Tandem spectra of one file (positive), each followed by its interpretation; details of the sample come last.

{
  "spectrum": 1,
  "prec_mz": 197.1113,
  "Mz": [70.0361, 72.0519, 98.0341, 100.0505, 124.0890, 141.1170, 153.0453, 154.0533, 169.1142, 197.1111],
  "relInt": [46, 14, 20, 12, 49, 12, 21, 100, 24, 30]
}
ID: Low-mass fragments fit 100.0505 C3H6N3O+. Eluted at 1.5 min.

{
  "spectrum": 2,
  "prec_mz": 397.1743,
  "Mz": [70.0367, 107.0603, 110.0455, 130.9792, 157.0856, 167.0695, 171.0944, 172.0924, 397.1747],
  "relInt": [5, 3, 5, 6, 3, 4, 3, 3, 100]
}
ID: Tentative composition C20H26N2NaO5+. A better scan would help confirm this. Eluted at 4.6 min.

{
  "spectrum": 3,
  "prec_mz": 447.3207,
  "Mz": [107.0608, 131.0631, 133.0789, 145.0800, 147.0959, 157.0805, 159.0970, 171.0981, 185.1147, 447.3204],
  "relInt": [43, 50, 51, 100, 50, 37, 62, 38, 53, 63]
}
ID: Low-mass fragments fit 107.0608 C6H7N2+. Eluted at 5.4 min.

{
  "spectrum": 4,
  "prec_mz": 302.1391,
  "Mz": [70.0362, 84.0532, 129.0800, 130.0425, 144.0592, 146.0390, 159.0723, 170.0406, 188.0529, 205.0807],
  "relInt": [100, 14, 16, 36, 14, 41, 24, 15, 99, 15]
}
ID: No annotation. Eluted at 1.6 min.

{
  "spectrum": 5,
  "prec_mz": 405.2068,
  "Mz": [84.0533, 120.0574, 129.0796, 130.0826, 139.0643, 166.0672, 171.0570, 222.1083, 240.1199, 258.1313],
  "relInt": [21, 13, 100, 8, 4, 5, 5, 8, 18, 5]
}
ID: Probably not a sample metabolite as such: magnesium adduct ion, MgC14H34N2O8Na+. Eluted at 1.9 min.

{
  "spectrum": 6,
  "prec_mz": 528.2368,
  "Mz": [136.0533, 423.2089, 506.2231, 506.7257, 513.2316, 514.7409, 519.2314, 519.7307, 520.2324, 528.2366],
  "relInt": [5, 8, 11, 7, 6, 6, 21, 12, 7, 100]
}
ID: Unknown. Eluted at 3.9 min.

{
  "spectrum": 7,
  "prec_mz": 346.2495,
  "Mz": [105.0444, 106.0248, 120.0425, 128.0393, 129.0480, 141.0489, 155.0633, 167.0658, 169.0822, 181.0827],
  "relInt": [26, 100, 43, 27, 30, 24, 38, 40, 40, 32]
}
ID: Low-mass fragments fit 105.0444 C6H5N2+. Eluted at 4.0 min.

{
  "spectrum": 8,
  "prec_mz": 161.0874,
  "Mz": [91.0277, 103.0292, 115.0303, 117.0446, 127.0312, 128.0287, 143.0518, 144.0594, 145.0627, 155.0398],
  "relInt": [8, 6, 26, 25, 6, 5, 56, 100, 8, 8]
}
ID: Precursor loses NH3 to 144.0594. Eluted at 1.0 min.

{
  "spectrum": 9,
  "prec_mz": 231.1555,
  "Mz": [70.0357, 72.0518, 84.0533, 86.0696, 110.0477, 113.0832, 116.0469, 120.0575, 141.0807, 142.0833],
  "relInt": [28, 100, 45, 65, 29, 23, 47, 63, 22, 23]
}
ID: Unknown. Eluted at 1.0 min.

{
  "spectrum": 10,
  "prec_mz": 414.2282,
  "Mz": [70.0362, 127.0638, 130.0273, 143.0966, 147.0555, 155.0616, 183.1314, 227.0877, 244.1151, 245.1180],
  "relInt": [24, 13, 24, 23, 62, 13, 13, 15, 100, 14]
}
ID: Probably not a sample metabolite as such: magnesium adduct ion, MgC18H36N3O4S+. Eluted at 1.1 min.

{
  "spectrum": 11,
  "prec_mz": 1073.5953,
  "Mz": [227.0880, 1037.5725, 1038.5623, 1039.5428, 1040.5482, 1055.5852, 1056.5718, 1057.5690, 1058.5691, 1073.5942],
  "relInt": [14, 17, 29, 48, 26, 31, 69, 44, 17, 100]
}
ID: Precursor loses H2O to 1055.5852, 2 H2O to 1037.5725. Eluted at 4.6 min.

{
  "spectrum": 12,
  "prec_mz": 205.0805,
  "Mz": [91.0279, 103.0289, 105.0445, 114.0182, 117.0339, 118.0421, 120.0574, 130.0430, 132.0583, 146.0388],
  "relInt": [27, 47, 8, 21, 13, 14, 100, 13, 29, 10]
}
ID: Low-mass fragments fit 114.0182 C4H4NO3+, 105.0445 C6H5N2+. Eluted at 1.5 min.

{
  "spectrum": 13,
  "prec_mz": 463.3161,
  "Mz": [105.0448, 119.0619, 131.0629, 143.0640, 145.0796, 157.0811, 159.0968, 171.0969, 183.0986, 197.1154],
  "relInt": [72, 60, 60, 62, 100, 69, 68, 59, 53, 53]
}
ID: Low-mass fragments fit 105.0448 C6H5N2+. Eluted at 4.8 min.

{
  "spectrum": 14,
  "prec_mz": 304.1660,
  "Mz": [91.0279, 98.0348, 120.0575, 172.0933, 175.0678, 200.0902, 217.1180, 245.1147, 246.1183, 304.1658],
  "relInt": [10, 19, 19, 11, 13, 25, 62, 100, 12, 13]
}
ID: Probably not a sample metabolite as such: magnesium adduct ion, MgC14H29O3Cl+. Eluted at 0.8 min.

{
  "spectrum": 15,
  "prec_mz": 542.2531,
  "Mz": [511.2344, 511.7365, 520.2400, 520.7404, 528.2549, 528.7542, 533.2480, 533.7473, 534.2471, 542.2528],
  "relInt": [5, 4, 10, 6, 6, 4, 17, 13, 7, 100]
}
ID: No confident match or formula. Eluted at 4.3 min.

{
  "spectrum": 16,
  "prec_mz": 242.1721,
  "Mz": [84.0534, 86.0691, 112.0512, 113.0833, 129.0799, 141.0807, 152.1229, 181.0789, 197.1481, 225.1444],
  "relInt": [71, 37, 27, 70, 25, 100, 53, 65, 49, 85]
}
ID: Precursor loses NH3 to 225.1444. Eluted at 0.5 min.

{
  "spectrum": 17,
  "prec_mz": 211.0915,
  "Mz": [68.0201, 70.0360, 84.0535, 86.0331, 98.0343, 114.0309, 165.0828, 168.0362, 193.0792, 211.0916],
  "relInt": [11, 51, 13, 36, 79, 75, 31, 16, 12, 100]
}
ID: Low-mass fragments fit 98.0343 C3H4N3O+. Eluted at 0.5 min.

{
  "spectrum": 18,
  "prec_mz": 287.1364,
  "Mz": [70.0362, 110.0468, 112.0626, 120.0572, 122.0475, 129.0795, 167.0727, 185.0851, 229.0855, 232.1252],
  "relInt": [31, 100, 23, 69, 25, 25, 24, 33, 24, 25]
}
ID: Unassigned. Eluted at 0.5 min.

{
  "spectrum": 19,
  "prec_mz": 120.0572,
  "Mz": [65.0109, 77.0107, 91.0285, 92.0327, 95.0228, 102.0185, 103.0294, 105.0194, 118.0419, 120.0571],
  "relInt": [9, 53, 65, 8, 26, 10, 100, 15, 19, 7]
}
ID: Precursor loses NH3 to 103.0294. Eluted at 0.5 min.

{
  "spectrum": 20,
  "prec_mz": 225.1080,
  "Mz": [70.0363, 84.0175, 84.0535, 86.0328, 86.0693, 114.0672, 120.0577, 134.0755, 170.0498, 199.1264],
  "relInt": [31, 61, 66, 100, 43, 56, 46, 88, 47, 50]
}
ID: No annotation. Eluted at 1.2 min.

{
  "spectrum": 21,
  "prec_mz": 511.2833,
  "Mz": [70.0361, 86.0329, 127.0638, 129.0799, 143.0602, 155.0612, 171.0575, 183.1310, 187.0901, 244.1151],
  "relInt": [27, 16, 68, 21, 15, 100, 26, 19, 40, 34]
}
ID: Low-mass fragments fit 143.0602 C9H7N2+. Eluted at 2.4 min.

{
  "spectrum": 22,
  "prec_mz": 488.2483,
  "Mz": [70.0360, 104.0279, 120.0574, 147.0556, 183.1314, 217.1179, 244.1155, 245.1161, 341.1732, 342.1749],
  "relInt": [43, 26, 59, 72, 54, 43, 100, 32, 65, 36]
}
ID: No confident match or formula. Eluted at 2.2 min.

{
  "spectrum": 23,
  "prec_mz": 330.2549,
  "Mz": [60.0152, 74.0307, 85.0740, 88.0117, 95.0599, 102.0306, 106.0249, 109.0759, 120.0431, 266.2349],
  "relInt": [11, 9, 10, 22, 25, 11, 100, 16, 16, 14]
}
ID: Low-mass fragments fit 109.0759 C6H9N2+, 95.0599 C5H7N2+. Eluted at 5.1 min.

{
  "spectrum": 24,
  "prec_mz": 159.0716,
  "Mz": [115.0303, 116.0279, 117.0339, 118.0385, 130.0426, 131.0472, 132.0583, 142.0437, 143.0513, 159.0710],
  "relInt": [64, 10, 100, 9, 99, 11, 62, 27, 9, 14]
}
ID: Precursor loses NH3 to 142.0437. Eluted at 0.8 min.

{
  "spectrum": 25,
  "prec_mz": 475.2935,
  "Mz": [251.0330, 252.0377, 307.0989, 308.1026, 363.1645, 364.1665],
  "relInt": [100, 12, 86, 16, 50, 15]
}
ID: Tentative composition C26H35N8O+. This ion alone may not settle the call. Eluted at 5.7 min.

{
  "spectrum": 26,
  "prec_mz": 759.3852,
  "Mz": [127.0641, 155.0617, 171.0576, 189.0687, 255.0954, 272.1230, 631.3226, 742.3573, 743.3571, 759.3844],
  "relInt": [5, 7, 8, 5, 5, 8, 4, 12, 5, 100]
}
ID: Precursor loses NH3 to 742.3573. Eluted at 2.3 min.

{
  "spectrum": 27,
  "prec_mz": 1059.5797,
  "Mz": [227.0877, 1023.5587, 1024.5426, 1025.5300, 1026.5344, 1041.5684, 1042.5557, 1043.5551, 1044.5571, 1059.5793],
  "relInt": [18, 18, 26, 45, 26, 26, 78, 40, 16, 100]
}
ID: Precursor loses H2O to 1041.5684, H2O + NH3 to 1024.5426, 2 H2O to 1023.5587. Eluted at 4.5 min.

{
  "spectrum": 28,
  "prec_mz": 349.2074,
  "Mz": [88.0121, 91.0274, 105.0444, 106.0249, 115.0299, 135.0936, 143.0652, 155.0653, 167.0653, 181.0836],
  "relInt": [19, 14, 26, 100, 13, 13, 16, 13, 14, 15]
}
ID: Low-mass fragments fit 105.0444 C6H5N2+. Eluted at 4.1 min.

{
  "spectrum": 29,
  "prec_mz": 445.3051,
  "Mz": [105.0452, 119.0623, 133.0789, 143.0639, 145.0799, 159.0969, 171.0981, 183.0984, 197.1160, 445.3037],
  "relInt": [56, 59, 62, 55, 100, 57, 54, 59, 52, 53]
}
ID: Low-mass fragments fit 105.0452 C6H5N2+. Eluted at 4.7 min.

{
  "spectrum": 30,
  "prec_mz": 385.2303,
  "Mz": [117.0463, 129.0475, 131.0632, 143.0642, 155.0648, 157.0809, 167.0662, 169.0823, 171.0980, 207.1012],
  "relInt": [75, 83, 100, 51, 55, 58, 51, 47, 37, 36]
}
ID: No confident match or formula. Eluted at 4.2 min.

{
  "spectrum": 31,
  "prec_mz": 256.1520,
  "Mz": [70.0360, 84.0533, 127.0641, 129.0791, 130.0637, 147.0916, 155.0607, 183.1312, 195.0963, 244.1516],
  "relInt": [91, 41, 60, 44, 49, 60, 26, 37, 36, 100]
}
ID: Low-mass fragments fit 147.0916 C9H11N2+. Eluted at 0.7 min.

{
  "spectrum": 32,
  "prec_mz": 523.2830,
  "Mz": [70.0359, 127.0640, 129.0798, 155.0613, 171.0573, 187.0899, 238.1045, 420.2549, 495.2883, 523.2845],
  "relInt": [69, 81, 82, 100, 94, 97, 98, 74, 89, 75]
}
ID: Precursor loses CO to 495.2883. Eluted at 2.3 min.

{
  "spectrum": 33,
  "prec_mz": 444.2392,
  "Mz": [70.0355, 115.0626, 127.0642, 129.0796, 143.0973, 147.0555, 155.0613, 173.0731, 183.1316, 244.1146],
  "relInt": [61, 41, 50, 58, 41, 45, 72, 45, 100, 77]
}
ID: Not annotated. Eluted at 1.4 min.

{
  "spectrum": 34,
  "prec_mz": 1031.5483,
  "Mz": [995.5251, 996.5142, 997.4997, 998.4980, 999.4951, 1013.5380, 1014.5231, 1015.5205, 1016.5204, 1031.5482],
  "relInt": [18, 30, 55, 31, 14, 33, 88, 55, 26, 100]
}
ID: Precursor loses H2O to 1013.5380, 2 H2O to 995.5251. Eluted at 4.2 min.

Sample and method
Sample origin: Staphylococcus sp.
Mass spectrometer: impact HD
Study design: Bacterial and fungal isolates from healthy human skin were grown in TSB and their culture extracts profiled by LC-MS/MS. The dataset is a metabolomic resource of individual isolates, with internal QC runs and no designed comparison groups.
Extract: SPE HLB, 100% MeOH elution
Material: culture extract of skin isolate
Setting: human skin isolate
Medium: TSB
Project: Human Skin Microbiome Isolates
